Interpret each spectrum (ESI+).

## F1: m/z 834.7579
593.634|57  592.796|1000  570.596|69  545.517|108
Ion formula probably C52H100NO6+. This scan alone may not settle the call. Much of the strong signal is not assigned to this ion. Retention 27.9 min.

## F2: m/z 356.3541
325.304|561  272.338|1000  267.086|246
The ion is C22H46NO2+. Retention 27.9 min.

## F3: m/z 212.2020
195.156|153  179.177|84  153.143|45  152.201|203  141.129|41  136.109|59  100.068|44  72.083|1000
Ion formula probably C13H26NO+. Much of the strong signal is not assigned to this ion. Retention 27.9 min.

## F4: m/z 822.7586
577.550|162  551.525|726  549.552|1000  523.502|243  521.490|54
Ion formula probably C51H100NO6+. This scan alone may not settle the call. Retention 28.0 min.

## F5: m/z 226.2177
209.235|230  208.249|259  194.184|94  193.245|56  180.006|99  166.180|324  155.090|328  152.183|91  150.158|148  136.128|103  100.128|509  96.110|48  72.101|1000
Ion formula probably C14H28NO+. This scan alone may not settle the call. Much of the strong signal is not assigned to this ion. Retention 28.0 min.

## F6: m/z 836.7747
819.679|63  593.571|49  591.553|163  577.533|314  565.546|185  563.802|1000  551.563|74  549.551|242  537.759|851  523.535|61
Ion formula probably C52H102NO6+. This scan alone may not settle the call. Much of the strong signal is not assigned to this ion. Retention 28.0 min.

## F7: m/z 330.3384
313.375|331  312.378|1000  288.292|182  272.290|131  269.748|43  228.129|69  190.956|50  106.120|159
Ion formula probably C20H44NO2+. Much of the strong signal is not assigned to this ion. Retention 28.0 min.

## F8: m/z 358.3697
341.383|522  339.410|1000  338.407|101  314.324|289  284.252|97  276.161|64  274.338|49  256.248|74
Ion formula probably C22H48NO2+. Retention 28.0 min.

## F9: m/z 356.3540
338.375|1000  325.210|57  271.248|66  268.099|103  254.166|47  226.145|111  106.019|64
Ion formula probably C22H46NO2+. Much of the strong signal is not assigned to this ion. Retention 28.1 min.

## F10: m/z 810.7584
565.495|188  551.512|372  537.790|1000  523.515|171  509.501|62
Ion formula probably C50H100NO6+. Much of the strong signal is not assigned to this ion. Retention 28.1 min.

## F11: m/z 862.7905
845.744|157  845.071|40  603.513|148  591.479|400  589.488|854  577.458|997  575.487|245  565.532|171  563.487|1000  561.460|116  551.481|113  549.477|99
The ion is C54H104NO6+. Much of the strong signal is not assigned to this ion. Retention 28.2 min.

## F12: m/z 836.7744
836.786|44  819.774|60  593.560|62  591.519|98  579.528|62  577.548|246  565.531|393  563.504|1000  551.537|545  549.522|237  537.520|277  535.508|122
The ion is C52H102NO6+. Retention 28.2 min.

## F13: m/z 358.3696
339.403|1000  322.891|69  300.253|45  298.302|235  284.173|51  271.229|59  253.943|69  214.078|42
Ion formula probably C22H48NO2+. Retention 28.2 min.

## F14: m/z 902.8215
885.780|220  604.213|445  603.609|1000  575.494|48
The ion is C57H108NO6+. Retention 28.2 min.

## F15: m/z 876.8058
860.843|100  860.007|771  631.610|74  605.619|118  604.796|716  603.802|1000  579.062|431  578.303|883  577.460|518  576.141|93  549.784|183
Ion formula probably C55H106NO6+. Much of the strong signal is not assigned to this ion. Retention 28.2 min.

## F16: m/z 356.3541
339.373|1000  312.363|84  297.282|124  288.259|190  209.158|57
The ion is C22H46NO2+. Much of the strong signal is not assigned to this ion. Retention 28.2 min.

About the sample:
Sample origin: Homo sapiens
MS platform: LTQ Orbitrap Velos
Treatment: viral protein orf10 plasmid
Material: cells
Time: 48 h
Strain: HEK293T
Dataset: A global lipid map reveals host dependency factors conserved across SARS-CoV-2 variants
